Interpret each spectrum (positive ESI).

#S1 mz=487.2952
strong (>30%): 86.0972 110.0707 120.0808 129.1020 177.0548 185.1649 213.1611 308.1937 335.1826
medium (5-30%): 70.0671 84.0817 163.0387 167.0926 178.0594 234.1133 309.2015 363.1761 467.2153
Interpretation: Small ions: 110.0707 C5H8N3+, 86.0972 C5H12N+, 84.0817 C5H10N+. Commonly read as 110.0707 (histidine immonium), 86.0972 (leucine or isoleucine immonium), 84.0817 (lysine or pipecolate immonium), though other structures fit. tR 3.4 min.

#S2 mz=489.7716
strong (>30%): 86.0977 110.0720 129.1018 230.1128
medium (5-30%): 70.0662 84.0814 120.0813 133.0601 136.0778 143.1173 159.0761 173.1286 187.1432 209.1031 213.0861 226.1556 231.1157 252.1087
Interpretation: Small ions: 159.0761 C6H11N2O3+, 84.0814 C5H10N+, 70.0662 C4H8N+. Commonly read as 84.0814 (lysine or pipecolate immonium), 70.0662 (proline immonium), though other structures fit. tR 3.2 min.

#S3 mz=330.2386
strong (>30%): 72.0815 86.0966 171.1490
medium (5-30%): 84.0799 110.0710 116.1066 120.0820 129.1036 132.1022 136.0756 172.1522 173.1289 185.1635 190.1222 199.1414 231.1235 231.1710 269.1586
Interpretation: C16H32N3O4+; most likely C16H31N3O4 as [M+H]+. No structure assigned. Estimated probability 0.90. tR 3.2 min.
Annotated peaks: 72.0815 C4H10N+ | 84.0799 C5H10N+ | 86.0966 C5H12N+ | 110.0710 C5H8N3+ | 116.1066 C6H14NO+ | 132.1022 C6H14NO2+ | 136.0756 C8H10NO+ | 171.1490 C9H19N2O+ | 173.1289 C8H17N2O2+ | 231.1710 C11H23N2O3+
Chance of each structure for C16H31N3O4 [M+H]+: Val-Val-Leu, CC(C)CC(NC(=O)C(NC(=O)C(N)C(C)C)C(C)C)C(=O)O, p=0.29 | Val-Val-Ile, CCC(C)C(NC(=O)C(NC(=O)C(N)C(C)C)C(C)C)C(=O)O, p=0.18 | not listed, p=0.53

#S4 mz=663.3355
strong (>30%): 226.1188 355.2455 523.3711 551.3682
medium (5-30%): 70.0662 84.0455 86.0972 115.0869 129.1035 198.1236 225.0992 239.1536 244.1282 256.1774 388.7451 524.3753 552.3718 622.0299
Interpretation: Small ions: 115.0869 C5H11N2O+, 86.0972 C5H12N+, 84.0455 C4H6NO+, 70.0662 C4H8N+. Commonly read as 86.0972 (leucine or isoleucine immonium), 70.0662 (proline immonium), though other structures fit. tR 3.5 min.

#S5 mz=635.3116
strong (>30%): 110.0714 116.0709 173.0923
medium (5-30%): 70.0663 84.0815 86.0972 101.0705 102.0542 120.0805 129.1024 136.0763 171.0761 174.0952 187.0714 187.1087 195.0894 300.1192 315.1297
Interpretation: Small ions: 171.0761 C7H11N2O3+, 136.0763 C8H10NO+, 116.0709 C5H10NO2+, 102.0542 C4H8NO2+, 101.0705 C4H9N2O+, 86.0972 C5H12N+, 84.0815 C5H10N+, 70.0663 C4H8N+. Commonly read as 86.0972 (leucine or isoleucine immonium), though other structures fit. tR 3.2 min.

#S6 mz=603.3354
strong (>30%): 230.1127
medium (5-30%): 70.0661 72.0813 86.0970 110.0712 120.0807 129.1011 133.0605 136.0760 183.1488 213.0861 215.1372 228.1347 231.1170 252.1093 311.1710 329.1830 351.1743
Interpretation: Small ions: 86.0970 C5H12N+, 72.0813 C4H10N+, 70.0661 C4H8N+. Commonly read as 70.0661 (proline immonium), though other structures fit. tR 3.4 min.

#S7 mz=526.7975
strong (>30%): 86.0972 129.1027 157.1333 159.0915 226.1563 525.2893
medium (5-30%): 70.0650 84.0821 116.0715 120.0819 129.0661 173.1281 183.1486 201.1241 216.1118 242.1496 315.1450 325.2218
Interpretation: Small ions: 159.0915 C10H11N2+, 116.0715 C5H10NO2+, 86.0972 C5H12N+, 70.0650 C4H8N+. Commonly read as 159.0915 (tryptophan immonium), 86.0972 (leucine or isoleucine immonium), 70.0650 (proline immonium), though other structures fit. tR 3.4 min.

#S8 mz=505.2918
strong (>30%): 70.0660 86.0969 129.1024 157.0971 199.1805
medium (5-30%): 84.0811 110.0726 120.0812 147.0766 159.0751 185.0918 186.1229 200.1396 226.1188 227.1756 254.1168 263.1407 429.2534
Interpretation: Small ions: 147.0766 C5H11N2O3+, 86.0969 C5H12N+, 84.0811 C5H10N+, 70.0660 C4H8N+. Commonly read as 86.0969 (leucine or isoleucine immonium), 84.0811 (lysine or pipecolate immonium), 70.0660 (proline immonium), though other structures fit. tR 3.4 min.

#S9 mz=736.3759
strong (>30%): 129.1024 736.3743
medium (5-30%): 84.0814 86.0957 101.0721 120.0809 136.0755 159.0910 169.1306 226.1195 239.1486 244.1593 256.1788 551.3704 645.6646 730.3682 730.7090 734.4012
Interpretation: Small ions: 101.0721 C4H9N2O+, 86.0957 C5H12N+, 84.0814 C5H10N+. Commonly read as 86.0957 (leucine or isoleucine immonium), 84.0814 (lysine or pipecolate immonium), though other structures fit. tR 3.5 min.

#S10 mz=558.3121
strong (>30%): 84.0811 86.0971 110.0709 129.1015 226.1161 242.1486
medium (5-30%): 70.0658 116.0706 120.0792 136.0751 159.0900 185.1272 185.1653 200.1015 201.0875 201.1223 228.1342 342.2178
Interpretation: Small ions: 116.0706 C5H10NO2+, 110.0709 C5H8N3+, 86.0971 C5H12N+, 84.0811 C5H10N+, 70.0658 C4H8N+. Commonly read as 110.0709 (histidine immonium), 86.0971 (leucine or isoleucine immonium), 84.0811 (lysine or pipecolate immonium), though other structures fit. tR 3.3 min.

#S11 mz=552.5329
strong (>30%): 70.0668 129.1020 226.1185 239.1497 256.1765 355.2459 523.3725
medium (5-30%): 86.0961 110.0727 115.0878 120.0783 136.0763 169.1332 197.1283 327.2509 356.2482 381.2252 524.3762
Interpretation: Small ions: 136.0763 C8H10NO+, 115.0878 C5H11N2O+, 86.0961 C5H12N+. Commonly read as 86.0961 (leucine or isoleucine immonium), though other structures fit. tR 3.5 min.

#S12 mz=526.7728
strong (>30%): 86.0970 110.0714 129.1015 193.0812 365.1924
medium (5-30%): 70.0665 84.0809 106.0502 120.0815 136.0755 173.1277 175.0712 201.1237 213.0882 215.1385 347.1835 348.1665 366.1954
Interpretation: Small ions: 106.0502 C3H8NO3+, 86.0970 C5H12N+, 84.0809 C5H10N+. Commonly read as 86.0970 (leucine or isoleucine immonium), 84.0809 (lysine or pipecolate immonium), though other structures fit. tR 3.2 min.

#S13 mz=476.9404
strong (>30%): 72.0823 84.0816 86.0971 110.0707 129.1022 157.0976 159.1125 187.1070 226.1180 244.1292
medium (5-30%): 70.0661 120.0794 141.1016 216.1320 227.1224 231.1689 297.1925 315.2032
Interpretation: Small ions: 110.0707 C5H8N3+, 86.0971 C5H12N+, 84.0816 C5H10N+, 70.0661 C4H8N+. Commonly read as 110.0707 (histidine immonium), 86.0971 (leucine or isoleucine immonium), 84.0816 (lysine or pipecolate immonium), though other structures fit. tR 3.2 min.

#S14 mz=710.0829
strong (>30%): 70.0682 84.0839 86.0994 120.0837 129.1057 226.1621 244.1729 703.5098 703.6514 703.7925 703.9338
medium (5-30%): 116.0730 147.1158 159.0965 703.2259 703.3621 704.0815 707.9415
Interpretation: No confident match or formula. tR 3.6 min.

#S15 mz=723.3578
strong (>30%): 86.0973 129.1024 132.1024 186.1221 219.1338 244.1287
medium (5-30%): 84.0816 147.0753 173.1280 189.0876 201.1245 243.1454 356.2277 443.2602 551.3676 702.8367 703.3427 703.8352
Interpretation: Small ions: 132.1024 C6H14NO2+, 86.0973 C5H12N+, 84.0816 C5H10N+. Commonly read as 86.0973 (leucine or isoleucine immonium), 84.0816 (lysine or pipecolate immonium), though other structures fit. tR 3.4 min.

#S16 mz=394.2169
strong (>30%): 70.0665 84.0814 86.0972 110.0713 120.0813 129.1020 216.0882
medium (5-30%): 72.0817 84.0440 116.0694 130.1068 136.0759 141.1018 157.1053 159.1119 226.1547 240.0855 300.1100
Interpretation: Ranked ion formulas (unconfirmed): C20H32N3O3S+, score 0.08. Small ions: 86.0972 C5H12N+, 84.0814 C5H10N+, 84.0440 C4H6NO+, 72.0817 C4H10N+. Commonly read as 86.0972 (leucine or isoleucine immonium), 84.0814 (lysine or pipecolate immonium), though other structures fit. tR 3.1 min.

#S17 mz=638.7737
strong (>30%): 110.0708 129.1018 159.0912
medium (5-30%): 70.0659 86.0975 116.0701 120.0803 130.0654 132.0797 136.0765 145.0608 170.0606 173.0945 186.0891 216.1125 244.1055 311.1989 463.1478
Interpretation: Small ions: 159.0912 C10H11N2+, 145.0608 C5H9N2O3+, 136.0765 C8H10NO+, 130.0654 C9H8N+, 116.0701 C5H10NO2+, 110.0708 C5H8N3+, 86.0975 C5H12N+, 70.0659 C4H8N+. Commonly read as 159.0912 (tryptophan immonium), 136.0765 (tyrosine immonium), 130.0654 (indole methylene), though other structures fit. tR 3.3 min.

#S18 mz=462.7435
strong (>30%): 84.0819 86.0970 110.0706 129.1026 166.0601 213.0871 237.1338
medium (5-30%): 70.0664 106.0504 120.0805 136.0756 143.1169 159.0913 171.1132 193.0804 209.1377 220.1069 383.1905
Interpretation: Small ions: 159.0913 C10H11N2+, 106.0504 C3H8NO3+, 86.0970 C5H12N+, 84.0819 C5H10N+. Commonly read as 86.0970 (leucine or isoleucine immonium), 84.0819 (lysine or pipecolate immonium), though other structures fit. tR 3.2 min.

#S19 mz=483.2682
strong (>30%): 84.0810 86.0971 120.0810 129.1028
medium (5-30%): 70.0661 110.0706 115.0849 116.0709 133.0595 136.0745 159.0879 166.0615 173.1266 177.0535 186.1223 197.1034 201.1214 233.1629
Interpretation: Small ions: 116.0709 C5H10NO2+, 110.0706 C5H8N3+, 86.0971 C5H12N+, 84.0810 C5H10N+, 70.0661 C4H8N+. Commonly read as 110.0706 (histidine immonium), 86.0971 (leucine or isoleucine immonium), 84.0810 (lysine or pipecolate immonium), though other structures fit. tR 3.3 min.

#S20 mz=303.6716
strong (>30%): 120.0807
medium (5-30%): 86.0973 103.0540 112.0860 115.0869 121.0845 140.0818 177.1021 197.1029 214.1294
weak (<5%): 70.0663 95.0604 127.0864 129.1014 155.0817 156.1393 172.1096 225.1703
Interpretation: Small ions: 103.0540 C8H7+, 86.0973 C5H12N+. tR 3.1 min.

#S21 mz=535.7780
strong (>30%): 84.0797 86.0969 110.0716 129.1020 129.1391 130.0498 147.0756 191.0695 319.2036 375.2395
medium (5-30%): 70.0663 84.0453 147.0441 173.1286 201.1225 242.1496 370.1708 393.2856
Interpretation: Small ions: 147.0756 C5H11N2O3+, 130.0498 C5H8NO3+, 129.1391 C7H17N2+, 86.0969 C5H12N+, 84.0453 C4H6NO+. Commonly read as 86.0969 (leucine or isoleucine immonium), 84.0453 (glutamate or glutamine fragment), though other structures fit. tR 3.2 min.

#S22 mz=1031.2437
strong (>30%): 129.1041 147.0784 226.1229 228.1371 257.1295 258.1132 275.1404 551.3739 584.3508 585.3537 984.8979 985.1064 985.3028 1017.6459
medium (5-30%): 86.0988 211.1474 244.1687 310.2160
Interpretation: No annotation. tR 3.8 min.

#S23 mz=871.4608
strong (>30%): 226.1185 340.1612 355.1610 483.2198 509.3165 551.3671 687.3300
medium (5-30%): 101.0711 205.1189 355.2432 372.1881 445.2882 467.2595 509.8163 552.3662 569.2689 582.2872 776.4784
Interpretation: Small ions: 101.0711 C4H9N2O+. tR 3.5 min.

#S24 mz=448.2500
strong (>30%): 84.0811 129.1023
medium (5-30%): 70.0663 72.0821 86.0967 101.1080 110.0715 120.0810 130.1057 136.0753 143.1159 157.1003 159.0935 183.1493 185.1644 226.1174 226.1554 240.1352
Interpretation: Small ions: 101.1080 C5H13N2+, 86.0967 C5H12N+, 84.0811 C5H10N+. Commonly read as 86.0967 (leucine or isoleucine immonium), 84.0811 (lysine or pipecolate immonium), though other structures fit. tR 3.2 min.

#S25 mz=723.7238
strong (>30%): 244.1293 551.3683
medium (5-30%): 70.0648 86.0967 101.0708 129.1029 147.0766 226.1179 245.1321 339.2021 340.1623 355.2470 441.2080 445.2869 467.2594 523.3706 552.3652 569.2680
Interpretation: Small ions: 101.0708 C4H9N2O+, 86.0967 C5H12N+, 70.0648 C4H8N+. tR 3.4 min.

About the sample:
Source given for the study: food metagenome
Instrument: maXis
Preparation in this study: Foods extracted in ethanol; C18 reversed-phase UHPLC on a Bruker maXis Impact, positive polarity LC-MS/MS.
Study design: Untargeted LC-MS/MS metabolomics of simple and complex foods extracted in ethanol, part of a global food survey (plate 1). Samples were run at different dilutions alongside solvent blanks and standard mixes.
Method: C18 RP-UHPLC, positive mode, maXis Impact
Material: food
Dose: 10x dilution
Extract: ethanol
Data set: FOOD Project - Plate 1
